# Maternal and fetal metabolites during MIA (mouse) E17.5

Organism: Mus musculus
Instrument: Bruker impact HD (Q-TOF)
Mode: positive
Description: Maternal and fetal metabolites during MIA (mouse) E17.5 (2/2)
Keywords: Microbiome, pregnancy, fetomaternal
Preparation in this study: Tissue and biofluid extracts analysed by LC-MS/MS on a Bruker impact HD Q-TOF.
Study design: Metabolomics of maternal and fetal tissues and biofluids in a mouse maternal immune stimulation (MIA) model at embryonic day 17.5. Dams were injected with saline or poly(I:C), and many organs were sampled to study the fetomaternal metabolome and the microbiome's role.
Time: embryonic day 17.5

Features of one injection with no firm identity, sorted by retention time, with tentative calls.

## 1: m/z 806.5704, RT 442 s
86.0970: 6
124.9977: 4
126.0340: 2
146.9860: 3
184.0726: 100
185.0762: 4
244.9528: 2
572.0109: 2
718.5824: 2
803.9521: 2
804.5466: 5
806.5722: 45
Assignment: C46H81NO8P+; most likely C46H80NO8P as [M+H]+. No structure assigned. Likely class: Glycerophospholipids.
Assigned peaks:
  806.5722 C46H81NO8P+ (precursor)
  184.0726 C5H15NO4P+
  86.0970 C5H12N+

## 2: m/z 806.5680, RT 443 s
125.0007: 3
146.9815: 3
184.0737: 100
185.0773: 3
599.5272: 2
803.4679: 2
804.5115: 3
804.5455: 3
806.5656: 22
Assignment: Probably PC 38:6, C46H80NO8P, as [M+H]+. This scan alone may not settle the call.
Assigned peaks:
  806.5656 C46H81NO8P+ (precursor)
  184.0737 C5H15NO4P+

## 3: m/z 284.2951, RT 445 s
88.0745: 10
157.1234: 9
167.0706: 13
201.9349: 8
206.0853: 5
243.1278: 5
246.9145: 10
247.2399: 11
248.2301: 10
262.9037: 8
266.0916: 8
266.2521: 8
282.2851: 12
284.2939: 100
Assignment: C18H38NO+; most likely C18H37NO as [M+H]+. No structure assigned.

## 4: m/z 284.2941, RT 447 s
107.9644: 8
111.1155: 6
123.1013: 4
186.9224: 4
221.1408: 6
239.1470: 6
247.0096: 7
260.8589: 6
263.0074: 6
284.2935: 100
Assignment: Ion formula probably C18H38NO+.

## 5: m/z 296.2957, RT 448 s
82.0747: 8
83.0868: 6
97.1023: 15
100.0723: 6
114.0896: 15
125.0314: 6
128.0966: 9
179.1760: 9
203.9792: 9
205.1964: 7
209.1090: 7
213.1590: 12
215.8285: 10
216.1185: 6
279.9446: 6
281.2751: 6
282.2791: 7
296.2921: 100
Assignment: Ion formula probably C19H38NO+.

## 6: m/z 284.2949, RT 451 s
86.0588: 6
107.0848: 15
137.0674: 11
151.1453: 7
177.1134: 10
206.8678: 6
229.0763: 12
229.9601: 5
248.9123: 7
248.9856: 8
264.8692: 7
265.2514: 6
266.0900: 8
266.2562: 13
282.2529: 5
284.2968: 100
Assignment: Composition C18H38NO+; not identified further.

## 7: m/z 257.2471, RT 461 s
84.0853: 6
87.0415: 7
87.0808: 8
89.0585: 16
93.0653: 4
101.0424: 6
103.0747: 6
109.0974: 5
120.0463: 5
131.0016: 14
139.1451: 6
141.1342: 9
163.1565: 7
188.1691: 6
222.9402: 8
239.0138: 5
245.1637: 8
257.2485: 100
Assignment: C16H33O2+; most likely C16H32O2 as [M+H]+. No structure assigned.

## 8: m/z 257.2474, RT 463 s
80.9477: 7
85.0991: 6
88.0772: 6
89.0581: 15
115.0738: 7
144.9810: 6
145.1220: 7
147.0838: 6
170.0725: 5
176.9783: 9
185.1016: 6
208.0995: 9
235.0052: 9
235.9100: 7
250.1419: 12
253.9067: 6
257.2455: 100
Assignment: C16H33O2+; most likely C16H32O2 as [M+H]+. No structure assigned.

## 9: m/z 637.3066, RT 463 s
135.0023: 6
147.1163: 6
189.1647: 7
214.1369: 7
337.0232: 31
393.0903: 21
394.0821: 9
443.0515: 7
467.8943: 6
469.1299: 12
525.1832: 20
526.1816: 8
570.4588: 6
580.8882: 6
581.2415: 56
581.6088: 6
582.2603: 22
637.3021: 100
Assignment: Losses from the precursor: C4H8 to 581.2415. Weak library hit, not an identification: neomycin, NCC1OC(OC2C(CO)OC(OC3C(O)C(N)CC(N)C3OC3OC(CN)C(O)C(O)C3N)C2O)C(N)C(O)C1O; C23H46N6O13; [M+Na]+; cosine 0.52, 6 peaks.

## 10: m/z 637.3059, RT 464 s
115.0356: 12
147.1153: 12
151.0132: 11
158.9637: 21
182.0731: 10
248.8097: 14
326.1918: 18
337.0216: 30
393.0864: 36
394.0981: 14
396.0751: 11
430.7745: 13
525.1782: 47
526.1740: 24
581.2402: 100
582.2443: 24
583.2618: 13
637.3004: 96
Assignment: Losses from the precursor: C4H8 to 581.2402. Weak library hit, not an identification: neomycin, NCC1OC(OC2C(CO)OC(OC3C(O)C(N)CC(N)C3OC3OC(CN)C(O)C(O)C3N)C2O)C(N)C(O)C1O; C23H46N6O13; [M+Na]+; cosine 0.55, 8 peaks.

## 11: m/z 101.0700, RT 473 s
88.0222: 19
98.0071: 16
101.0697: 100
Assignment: Ion formula probably C4H9N2O+. This scan alone may not settle the call.

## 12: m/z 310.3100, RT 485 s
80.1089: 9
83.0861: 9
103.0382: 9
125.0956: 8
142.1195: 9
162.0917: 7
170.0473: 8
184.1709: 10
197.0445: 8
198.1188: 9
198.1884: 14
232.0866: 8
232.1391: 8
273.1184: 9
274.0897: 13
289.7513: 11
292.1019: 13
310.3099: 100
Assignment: Ion formula probably C20H40NO+. This scan alone may not settle the call.

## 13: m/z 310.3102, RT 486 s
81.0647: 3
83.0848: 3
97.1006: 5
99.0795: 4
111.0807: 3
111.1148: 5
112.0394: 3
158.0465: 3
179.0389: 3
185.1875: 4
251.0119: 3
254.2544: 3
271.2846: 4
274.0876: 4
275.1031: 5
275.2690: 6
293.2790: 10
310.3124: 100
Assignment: Ion formula probably C20H40NO+.

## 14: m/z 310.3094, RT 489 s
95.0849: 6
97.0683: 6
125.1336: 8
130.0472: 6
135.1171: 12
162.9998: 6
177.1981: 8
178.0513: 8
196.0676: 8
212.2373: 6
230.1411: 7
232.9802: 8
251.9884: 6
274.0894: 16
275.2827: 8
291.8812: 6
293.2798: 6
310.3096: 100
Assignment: Ion formula probably C20H40NO+. This scan alone may not settle the call.

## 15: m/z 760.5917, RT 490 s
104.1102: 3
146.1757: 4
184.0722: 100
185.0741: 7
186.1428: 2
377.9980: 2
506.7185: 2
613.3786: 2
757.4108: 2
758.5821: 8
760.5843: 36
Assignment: C42H83NO8P+; most likely C42H82NO8P as [M+H]+. No structure assigned. Likely class: Glycerophospholipids. This scan alone may not settle the call.
Assigned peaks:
  760.5843 C42H83NO8P+ (precursor)
  184.0722 C5H15NO4P+

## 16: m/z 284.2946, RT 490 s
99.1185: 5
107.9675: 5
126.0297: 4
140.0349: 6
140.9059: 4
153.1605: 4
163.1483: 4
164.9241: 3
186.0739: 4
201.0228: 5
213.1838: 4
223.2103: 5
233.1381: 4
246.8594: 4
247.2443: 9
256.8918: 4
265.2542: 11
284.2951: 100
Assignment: Ion formula probably C18H38NO+.

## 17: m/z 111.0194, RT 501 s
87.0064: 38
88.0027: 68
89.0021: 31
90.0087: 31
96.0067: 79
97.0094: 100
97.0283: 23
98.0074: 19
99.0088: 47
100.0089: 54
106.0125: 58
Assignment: Unknown.

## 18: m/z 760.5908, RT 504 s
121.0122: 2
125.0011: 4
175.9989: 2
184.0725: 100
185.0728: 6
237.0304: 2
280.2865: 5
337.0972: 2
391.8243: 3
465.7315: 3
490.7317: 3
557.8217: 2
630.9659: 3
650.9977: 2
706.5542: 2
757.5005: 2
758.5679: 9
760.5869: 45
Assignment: C42H83NO8P+; most likely C42H82NO8P as [M+H]+. No structure assigned. Likely class: Glycerophospholipids.
Assigned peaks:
  760.5869 C42H83NO8P+ (precursor)
  184.0725 C5H15NO4P+
  125.0011 C2H6O4P+

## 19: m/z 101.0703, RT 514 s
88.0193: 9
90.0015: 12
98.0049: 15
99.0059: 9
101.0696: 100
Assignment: Ion formula probably C4H9N2O+.

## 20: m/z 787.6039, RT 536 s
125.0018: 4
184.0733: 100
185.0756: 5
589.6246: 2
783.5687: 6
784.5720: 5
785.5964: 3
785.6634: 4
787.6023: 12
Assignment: Composition C44H85NO8P+; not identified further. Likely class: Glycerophospholipids. What was isolated is the M+1 isotope of that ion.

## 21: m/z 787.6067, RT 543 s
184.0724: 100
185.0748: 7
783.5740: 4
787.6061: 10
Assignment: Composition C44H85NO8P+; not identified further. Likely class: Glycerophospholipids. What was isolated is the M+1 isotope of that ion.

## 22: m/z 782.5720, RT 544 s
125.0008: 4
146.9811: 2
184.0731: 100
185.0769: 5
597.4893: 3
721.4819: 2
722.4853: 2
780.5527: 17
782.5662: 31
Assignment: Ion formula probably C44H81NO8P+.
Assigned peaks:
  782.5662 C44H81NO8P+ (precursor)
  184.0731 C5H15NO4P+
  125.0008 C2H6O4P+

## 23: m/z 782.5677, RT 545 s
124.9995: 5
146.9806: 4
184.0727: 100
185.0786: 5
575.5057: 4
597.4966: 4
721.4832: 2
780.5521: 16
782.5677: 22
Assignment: Ion formula probably C44H81NO8P+. Likely class: Glycerophospholipids.
Assigned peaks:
  782.5677 C44H81NO8P+ (precursor)
  184.0727 C5H15NO4P+
  124.9995 C2H6O4P+

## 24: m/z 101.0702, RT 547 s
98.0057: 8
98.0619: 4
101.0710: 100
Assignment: Ion formula probably C4H9N2O+. This scan alone may not settle the call.

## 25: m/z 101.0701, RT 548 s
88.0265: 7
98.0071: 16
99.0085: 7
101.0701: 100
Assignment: Ion formula probably C4H9N2O+. This scan alone may not settle the call.
